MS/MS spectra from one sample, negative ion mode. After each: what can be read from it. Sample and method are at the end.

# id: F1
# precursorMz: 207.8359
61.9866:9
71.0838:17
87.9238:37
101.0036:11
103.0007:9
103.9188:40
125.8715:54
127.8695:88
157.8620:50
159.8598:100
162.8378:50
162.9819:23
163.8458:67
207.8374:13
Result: Likely inorganic or metal-containing ion. Confidence 0.80. It comes off at 0.1 min. Collision energy 30.

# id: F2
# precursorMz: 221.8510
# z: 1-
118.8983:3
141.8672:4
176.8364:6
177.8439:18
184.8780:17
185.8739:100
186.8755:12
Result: Likely inorganic or metal-containing ion. Confidence 0.80. It comes off at 0.1 min. Collision energy 30.

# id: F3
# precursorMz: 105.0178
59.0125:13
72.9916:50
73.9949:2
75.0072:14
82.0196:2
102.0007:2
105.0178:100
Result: Mass differences fit CH2O to 75.0072, CH4O to 72.9916, CH2O2 to 59.0125. It comes off at 0.2 min. Collision energy 30.

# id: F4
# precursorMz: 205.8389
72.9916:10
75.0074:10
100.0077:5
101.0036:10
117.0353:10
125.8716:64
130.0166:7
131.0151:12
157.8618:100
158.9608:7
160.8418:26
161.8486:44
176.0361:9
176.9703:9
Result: Mass differences fit CO2 to 161.8486. It comes off at 0.3 min. Collision energy 30.

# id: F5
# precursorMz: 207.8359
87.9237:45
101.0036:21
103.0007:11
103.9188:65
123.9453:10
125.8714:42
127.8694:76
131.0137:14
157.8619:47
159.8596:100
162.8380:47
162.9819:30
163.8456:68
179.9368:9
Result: Likely inorganic or metal-containing ion. Confidence 0.80. It comes off at 0.8 min. Collision energy 30.

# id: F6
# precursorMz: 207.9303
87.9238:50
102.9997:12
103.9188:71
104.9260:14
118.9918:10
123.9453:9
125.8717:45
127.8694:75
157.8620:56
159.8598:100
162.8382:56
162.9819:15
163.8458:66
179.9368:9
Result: Likely inorganic or metal-containing ion. Confidence 0.80. It comes off at 0.8 min. Collision energy 30.

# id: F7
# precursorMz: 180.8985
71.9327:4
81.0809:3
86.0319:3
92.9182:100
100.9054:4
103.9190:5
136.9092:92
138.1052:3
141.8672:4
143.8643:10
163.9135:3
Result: Likely inorganic or metal-containing ion. Confidence 0.80. It comes off at 0.9 min. Collision energy 30.

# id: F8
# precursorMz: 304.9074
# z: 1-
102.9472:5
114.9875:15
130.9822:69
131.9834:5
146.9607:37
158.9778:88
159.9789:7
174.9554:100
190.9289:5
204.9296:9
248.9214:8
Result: Likely inorganic or metal-containing ion. Confidence 0.80. It comes off at 1.0 min. Collision energy 30.

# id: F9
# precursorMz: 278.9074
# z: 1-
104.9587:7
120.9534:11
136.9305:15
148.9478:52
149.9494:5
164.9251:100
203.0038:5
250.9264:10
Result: Likely inorganic or metal-containing ion. Confidence 0.80. It comes off at 1.0 min. Collision energy 30.

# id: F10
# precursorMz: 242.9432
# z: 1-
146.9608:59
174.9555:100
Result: Likely inorganic or metal-containing ion. Confidence 0.80. It comes off at 1.0 min. Collision energy 30.

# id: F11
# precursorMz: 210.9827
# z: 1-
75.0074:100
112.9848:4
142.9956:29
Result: Likely inorganic or metal-containing ion. This scan alone may not settle the call. Confidence 0.78. It comes off at 1.1 min. Collision energy 30.

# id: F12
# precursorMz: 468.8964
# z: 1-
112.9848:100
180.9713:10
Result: Reads as salt cluster ion (C7H3O10F6Na3K-). Confidence 0.67. It comes off at 1.1 min. Collision energy 30.

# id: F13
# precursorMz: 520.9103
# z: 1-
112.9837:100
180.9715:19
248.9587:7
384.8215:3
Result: Likely inorganic or metal-containing ion. Confidence 0.80. It comes off at 1.1 min. Collision energy 30.

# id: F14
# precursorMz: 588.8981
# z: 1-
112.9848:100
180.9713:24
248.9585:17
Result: Likely inorganic or metal-containing ion. Confidence 0.80. It comes off at 1.1 min. Collision energy 30.

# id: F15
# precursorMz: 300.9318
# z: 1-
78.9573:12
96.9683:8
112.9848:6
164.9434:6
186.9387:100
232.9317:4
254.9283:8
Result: Likely inorganic or metal-containing ion. Confidence 0.80. It comes off at 1.1 min. Collision energy 30.

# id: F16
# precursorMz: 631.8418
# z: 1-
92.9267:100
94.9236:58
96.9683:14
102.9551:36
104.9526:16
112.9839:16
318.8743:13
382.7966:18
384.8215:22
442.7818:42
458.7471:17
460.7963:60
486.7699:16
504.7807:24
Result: Likely inorganic or metal-containing ion. Confidence 0.65. It comes off at 1.1 min. Collision energy 30.

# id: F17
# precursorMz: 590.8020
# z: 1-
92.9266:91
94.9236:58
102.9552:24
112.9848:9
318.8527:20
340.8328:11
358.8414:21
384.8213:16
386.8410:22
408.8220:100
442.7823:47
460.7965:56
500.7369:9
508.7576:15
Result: Likely inorganic or metal-containing ion. Confidence 0.80. It comes off at 1.1 min. Collision energy 30.

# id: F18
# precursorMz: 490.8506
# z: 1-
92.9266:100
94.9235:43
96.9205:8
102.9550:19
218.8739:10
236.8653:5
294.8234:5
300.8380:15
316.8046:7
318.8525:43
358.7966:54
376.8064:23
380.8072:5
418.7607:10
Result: Likely inorganic or metal-containing ion. Confidence 0.80. It comes off at 1.1 min. Collision energy 30.

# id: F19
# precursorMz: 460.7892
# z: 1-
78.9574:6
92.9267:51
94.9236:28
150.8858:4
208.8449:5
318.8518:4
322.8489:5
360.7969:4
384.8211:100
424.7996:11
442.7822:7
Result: Likely inorganic or metal-containing ion. Confidence 0.80. It comes off at 1.1 min. Collision energy 30.

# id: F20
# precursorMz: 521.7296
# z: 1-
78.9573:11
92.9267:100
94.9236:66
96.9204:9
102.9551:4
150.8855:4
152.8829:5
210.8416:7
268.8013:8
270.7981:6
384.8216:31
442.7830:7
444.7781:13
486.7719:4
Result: Likely inorganic or metal-containing ion. Confidence 0.80. It comes off at 1.1 min. Collision energy 30.

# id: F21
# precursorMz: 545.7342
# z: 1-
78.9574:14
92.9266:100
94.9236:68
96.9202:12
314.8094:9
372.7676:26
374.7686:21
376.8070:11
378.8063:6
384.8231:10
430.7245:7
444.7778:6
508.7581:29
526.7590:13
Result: Likely inorganic or metal-containing ion. Confidence 0.65. It comes off at 1.1 min. Collision energy 30.

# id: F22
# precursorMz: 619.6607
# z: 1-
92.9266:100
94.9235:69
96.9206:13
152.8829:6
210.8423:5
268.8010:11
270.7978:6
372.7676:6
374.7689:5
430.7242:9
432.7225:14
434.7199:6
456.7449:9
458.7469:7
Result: Likely inorganic or metal-containing ion. Confidence 0.80. It comes off at 1.1 min. Collision energy 30.

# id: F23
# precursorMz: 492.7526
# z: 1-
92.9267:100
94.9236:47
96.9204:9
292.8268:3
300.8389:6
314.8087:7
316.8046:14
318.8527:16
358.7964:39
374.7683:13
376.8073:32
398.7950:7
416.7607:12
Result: Likely inorganic or metal-containing ion. Confidence 0.80. It comes off at 1.1 min. Collision energy 30.

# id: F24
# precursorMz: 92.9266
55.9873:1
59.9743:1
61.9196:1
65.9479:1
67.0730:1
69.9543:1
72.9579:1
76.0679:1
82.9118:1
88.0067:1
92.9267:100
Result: Likely inorganic or metal-containing ion. Confidence 0.65. It comes off at 1.1 min. Collision energy 30.

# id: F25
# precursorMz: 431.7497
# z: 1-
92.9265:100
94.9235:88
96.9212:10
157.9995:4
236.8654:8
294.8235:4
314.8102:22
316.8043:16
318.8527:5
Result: Likely inorganic or metal-containing ion. Confidence 0.80. It comes off at 1.1 min. Collision energy 30.

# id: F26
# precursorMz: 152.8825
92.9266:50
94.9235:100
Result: Likely inorganic or metal-containing ion. This scan alone may not settle the call. Confidence 0.70. It comes off at 1.1 min. Collision energy 30.

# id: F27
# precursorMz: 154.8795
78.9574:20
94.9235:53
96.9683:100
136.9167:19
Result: Likely inorganic or metal-containing ion. Confidence 0.80. It comes off at 1.2 min. Collision energy 30.

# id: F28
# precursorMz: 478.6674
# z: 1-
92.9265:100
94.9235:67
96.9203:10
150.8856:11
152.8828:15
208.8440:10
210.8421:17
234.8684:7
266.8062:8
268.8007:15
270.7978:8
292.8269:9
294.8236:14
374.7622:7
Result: Likely inorganic or metal-containing ion. Confidence 0.80. It comes off at 1.2 min. Collision energy 30.

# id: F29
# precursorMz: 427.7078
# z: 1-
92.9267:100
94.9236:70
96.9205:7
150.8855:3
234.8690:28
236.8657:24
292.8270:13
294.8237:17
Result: Likely inorganic or metal-containing ion. Confidence 0.80. It comes off at 1.2 min. Collision energy 30.

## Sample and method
Sample origin: Homo sapiens
MS platform: Agilent 6545 QTOF
Preparation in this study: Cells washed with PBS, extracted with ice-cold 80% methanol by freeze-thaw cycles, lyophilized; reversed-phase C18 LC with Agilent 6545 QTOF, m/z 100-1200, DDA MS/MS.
Sample: genotype: KDM2B knockdown (shKDM2B); material: breast cancer cells; strain: MDA-MB-231; extract: 80% methanol; chromatography: Reversed phase; Agilent InfityLab Poroshell 120 SB-C18 (100 x 2.1mm, 2.7um)
Data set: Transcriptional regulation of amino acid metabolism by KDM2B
